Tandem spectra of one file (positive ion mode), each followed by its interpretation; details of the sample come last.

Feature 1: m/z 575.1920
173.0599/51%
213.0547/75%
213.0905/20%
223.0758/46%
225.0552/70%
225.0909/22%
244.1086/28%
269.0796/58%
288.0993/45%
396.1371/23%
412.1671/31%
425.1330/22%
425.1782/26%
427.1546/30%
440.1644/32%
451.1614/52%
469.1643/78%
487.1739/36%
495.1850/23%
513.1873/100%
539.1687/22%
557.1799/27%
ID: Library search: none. Formula: undetermined. Neutral losses: H2O to 557.1799, 2 H2O to 539.1687. RT 260 s.

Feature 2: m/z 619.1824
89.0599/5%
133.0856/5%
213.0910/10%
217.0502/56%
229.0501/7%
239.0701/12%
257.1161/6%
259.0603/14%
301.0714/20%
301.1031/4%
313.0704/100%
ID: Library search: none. Tentative formulas, best first: C33H31O12+ 0.19. Small ions: 89.0599 C4H9O2+. RT 255 s.

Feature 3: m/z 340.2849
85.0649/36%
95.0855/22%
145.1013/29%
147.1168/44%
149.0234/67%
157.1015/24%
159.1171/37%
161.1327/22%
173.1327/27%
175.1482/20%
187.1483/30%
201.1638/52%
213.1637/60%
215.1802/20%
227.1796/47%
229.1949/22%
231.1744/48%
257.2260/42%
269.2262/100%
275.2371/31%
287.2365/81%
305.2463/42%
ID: C20H38NO3+; most likely C20H34O3 as [M+NH4]+. No structure assigned. RT 271 s.

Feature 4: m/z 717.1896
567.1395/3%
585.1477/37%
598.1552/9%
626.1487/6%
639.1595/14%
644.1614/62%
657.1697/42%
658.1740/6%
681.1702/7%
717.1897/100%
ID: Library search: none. Tentative formulas, best first: C34H34N2NaO14+ 0.50. Top candidate: [M+Na]+ of C34H34N2O14. Neutral losses: 2 H2O to 681.1702, C2H4O2 to 657.1697, C5H8O4 to 585.1477. RT 268 s.

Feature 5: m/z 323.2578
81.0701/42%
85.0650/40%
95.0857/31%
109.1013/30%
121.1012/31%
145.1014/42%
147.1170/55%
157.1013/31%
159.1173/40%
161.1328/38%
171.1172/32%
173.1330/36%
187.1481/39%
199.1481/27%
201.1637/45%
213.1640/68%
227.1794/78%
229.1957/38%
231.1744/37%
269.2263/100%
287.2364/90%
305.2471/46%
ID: C20H35O3+; most likely C20H34O3 as [M+H]+. No structure assigned. RT 271 s.

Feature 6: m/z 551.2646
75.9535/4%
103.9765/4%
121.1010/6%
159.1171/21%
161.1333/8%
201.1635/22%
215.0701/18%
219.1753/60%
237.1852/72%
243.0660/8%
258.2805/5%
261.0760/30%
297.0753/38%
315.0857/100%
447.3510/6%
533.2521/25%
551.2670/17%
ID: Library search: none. Tentative formulas, best first: C32H39O8+ 0.82. Neutral losses: H2O to 533.2521. Small ions: 161.1333 C12H17+, 159.1171 C12H15+, 121.1010 C9H13+. RT 272 s.

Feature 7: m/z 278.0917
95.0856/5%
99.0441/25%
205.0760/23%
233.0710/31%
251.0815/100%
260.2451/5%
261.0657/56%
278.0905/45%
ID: Ion formula probably C16H12N3O2+. RT 247 s.
Ranked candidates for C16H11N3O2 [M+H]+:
Sclerotigenin, O=c1c2ccccc2nc2n1-c1ccccc1C(O)=NC2 (13%)
other (87%)

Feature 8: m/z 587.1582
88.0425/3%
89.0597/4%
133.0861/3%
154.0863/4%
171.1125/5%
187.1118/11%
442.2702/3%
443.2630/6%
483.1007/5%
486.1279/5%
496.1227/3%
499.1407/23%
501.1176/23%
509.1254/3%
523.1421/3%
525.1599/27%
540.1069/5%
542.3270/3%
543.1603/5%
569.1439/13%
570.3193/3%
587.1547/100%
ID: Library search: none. Formula: undetermined. Neutral losses: CH2O2 + H2O to 523.1421. Small ions: 89.0597 C4H9O2+. Commonly read as 89.0597 (polyethylene glycol unit), though other structures fit. RT 261 s.

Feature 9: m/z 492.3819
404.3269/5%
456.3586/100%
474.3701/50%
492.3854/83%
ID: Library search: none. Tentative formulas, best first: C26H55NO5P+ 0.29; C28H50N3O4+ 0.15. Neutral losses: H2O to 474.3701. RT 254 s.

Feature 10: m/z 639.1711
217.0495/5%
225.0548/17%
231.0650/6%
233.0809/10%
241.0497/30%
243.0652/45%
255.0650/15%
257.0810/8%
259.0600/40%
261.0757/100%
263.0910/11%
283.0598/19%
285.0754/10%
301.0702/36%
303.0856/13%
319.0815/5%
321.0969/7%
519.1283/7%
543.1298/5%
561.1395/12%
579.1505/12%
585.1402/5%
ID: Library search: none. Tentative formulas, best first: C32H31O14+ 0.29. Neutral losses: C2H4O2 to 579.1505. RT 276 s.

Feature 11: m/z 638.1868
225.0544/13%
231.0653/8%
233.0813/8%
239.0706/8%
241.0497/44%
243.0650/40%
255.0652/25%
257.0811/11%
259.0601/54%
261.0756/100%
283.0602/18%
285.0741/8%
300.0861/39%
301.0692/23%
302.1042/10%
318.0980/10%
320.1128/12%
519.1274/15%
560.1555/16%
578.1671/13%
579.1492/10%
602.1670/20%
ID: Ion formula probably C32H32NO13+. RT 254 s.

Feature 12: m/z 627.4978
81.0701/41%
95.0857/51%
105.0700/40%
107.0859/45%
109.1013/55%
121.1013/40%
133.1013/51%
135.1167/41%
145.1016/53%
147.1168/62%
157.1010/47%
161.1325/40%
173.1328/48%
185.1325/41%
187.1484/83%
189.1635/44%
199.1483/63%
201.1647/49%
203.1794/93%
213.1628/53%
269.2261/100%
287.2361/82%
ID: C40H67O5+; most likely C40H66O5 as [M+H]+. No structure assigned. RT 249 s.

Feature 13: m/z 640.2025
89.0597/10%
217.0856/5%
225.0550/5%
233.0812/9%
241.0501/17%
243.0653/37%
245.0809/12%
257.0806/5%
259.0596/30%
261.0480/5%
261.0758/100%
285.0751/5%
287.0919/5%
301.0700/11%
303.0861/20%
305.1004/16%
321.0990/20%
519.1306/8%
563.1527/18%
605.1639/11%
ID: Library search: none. Tentative formulas, best first: C32H34NO13+ 0.16; C36H36NO6P2+ 0.11. Neutral losses: H2O + NH3 to 605.1639. Small ions: 89.0597 C4H9O2+. RT 268 s.

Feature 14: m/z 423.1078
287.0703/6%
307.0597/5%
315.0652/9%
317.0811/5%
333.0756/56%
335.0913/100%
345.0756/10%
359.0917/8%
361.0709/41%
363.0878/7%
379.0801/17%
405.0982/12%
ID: C23H19O8+; most likely C23H18O8 as [M+H]+. No structure assigned. RT 260 s.

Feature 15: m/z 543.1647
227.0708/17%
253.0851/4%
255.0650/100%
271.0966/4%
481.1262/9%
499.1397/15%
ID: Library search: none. Tentative formulas, best first: C31H27O9+ 0.25. RT 275 s.

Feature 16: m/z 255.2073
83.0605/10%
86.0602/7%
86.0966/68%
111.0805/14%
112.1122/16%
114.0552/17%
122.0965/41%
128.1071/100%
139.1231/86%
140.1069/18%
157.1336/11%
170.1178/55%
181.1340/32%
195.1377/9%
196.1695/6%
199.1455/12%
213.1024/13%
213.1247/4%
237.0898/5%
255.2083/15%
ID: The ion at 128.1071 would be the monomer if this is a proton-bound dimer. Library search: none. Tentative formulas, best first: C14H27N2O2+ 0.48. Neutral losses: C4H8 to 199.1455. Small ions: 139.1231 C8H15N2+, 122.0965 C8H12N+, 114.0552 C5H8NO2+, 112.1122 C7H14N+, 86.0966 C5H12N+. Commonly read as 86.0966 (leucine or isoleucine immonium), though other structures fit. RT 269 s.

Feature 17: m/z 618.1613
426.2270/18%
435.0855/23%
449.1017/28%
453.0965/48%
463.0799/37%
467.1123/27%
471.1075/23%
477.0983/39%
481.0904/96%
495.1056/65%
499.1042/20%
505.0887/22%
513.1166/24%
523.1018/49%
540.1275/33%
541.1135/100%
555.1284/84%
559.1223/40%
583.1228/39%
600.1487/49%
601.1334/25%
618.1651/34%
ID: Ion formula probably C32H28NO12+. RT 262 s.

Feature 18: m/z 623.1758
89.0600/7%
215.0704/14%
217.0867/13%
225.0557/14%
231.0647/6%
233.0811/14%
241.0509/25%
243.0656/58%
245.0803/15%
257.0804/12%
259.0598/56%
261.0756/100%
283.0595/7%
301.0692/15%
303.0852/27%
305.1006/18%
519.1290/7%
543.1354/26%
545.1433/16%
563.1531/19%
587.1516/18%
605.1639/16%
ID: Ion formula probably C32H31O13+. RT 268 s.

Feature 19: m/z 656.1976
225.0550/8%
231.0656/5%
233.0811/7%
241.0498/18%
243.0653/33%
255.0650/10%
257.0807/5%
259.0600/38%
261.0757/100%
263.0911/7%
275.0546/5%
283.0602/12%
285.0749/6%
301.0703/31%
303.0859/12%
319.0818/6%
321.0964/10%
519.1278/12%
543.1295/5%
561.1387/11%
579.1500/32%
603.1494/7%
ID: Ion formula probably C32H34NO14+. RT 279 s.

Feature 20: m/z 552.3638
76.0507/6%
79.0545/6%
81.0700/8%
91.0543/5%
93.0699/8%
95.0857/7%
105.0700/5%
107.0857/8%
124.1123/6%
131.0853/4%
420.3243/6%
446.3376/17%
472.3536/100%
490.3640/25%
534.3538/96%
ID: C29H50N3O7+; most likely C29H49N3O7 as [M+H]+. No structure assigned. RT 248 s.

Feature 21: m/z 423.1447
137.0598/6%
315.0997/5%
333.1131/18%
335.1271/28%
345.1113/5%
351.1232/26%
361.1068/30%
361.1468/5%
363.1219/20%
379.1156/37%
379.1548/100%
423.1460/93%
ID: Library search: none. Tentative formulas, best first: C24H23O7+ 0.68. Neutral losses: CO2 to 379.1548, C2H4O2 to 363.1219. RT 282 s.

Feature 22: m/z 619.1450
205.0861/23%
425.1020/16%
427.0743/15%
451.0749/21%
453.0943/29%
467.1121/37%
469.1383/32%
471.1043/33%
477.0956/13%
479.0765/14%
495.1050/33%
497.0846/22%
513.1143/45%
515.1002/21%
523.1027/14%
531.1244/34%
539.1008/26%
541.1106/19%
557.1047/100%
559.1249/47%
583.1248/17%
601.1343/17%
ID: C32H27O13+; most likely C32H26O13 as [M+H]+. No structure assigned. A better scan would help confirm this. RT 259 s.

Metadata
Species: Amycolatopsis
MS platform: Q-Exactive
Preparation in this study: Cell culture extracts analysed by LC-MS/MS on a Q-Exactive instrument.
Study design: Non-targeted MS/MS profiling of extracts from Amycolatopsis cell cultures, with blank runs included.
Material: cell culture extract
Method: Q-Exactive LC-MS/MS
Study: Amycolatopsis Extracts
Tags: Amycolatopsis, LC-MS/MS, extracts
Accession: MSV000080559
